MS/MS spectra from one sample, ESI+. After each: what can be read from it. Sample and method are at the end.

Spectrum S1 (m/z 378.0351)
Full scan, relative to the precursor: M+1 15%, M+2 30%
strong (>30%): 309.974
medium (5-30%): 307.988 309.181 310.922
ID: Likely inorganic or metal-containing ion. A better scan would help confirm this. RT 2069 s. Collision energy 35.

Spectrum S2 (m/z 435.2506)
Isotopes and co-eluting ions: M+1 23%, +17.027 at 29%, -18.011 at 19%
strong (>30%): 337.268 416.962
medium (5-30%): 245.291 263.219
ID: Tentative composition C21H40O7P+. A better scan would help confirm this. Some main peaks are unassigned, so the spectrum may be mixed. RT 2072 s. Collision energy 35.

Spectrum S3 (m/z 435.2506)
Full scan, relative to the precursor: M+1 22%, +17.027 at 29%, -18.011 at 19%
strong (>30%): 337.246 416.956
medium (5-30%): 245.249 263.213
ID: Tentative composition C21H40O7P+. A better scan would help confirm this. Some main peaks are unassigned, so the spectrum may be mixed. RT 2077 s. Collision energy 35.

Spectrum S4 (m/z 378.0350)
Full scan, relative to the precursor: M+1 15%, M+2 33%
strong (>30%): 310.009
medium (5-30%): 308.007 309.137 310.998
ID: Likely inorganic or metal-containing ion. A better scan would help confirm this. RT 2082 s. Collision energy 35.

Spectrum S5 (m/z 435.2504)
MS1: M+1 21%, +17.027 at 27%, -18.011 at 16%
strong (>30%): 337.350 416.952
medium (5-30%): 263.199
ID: Tentative composition C21H40O7P+. A better scan would help confirm this. Some main peaks are unassigned, so the spectrum may be mixed. RT 2079 s. Collision energy 35.

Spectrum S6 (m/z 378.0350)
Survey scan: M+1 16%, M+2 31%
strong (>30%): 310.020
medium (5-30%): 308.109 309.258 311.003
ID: Likely inorganic or metal-containing ion. A better scan would help confirm this. RT 2086 s. Collision energy 35.

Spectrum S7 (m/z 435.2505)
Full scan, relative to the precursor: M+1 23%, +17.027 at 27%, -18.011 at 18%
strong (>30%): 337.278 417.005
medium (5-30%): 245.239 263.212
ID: Tentative composition C21H40O7P+. A better scan would help confirm this. Some main peaks are unassigned, so the spectrum may be mixed. RT 2085 s. Collision energy 35.

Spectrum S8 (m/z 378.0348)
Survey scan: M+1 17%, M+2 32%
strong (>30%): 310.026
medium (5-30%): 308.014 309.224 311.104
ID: Likely inorganic or metal-containing ion. A better scan would help confirm this. RT 2081 s. Collision energy 35.

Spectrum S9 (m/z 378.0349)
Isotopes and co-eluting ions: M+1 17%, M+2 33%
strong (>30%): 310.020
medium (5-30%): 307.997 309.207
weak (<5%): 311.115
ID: Likely inorganic or metal-containing ion. A better scan would help confirm this. RT 2075 s. Collision energy 35.

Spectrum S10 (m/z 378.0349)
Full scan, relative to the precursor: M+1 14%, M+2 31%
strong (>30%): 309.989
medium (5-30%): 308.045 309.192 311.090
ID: Likely inorganic or metal-containing ion. A better scan would help confirm this. RT 2079 s. Collision energy 35.

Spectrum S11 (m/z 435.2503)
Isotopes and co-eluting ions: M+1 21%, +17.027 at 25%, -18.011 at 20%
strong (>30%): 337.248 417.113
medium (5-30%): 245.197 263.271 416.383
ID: Tentatively the lipid LPA 18:2 (C21H39O7P, [M+H]+). A better scan would help confirm this. RT 2081 s. Collision energy 35.
Peak formulas, by exact mass: m/z 263.271 C19H35+ loss of C2H5O7P; m/z 337.248 C17H38O4P+ loss of C4H2O3

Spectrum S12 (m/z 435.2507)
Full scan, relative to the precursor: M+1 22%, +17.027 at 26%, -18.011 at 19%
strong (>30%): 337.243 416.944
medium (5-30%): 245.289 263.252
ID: Tentative composition C21H40O7P+. A better scan would help confirm this. Some main peaks are unassigned, so the spectrum may be mixed. RT 2074 s. Collision energy 35.

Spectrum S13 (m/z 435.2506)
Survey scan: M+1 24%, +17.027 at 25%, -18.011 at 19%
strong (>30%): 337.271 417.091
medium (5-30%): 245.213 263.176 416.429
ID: Probably LPA 18:2, C21H39O7P, as [M+H]+. A better scan would help confirm this. RT 2083 s. Collision energy 35.
Peak formulas, by exact mass: m/z 245.213 C14H29O3+ loss of C7H11O4P; m/z 263.176 C13H28O3P+ loss of C8H12O4; m/z 337.271 C21H37O3+ loss of H3PO4

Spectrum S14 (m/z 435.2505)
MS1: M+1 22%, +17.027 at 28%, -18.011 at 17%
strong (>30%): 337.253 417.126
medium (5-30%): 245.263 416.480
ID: Probably LPA 18:2, C21H39O7P, as [M+H]+. A better scan would help confirm this. RT 2075 s. Collision energy 35.
Peak formulas, by exact mass: m/z 337.253 C17H38O4P+ loss of C4H2O3

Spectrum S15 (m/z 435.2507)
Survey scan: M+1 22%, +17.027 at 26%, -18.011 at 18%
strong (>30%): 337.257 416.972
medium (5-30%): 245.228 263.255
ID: Tentative composition C21H40O7P+. A better scan would help confirm this. RT 2070 s. Collision energy 35.

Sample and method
Listed for the study as a whole: Jatropha curcas, blank sample
Instrument: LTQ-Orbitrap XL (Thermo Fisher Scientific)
Run details: dev stage: stage 3; isolate: KDRI2022_SE15_JC0003; organism: Jatropha curcas
Data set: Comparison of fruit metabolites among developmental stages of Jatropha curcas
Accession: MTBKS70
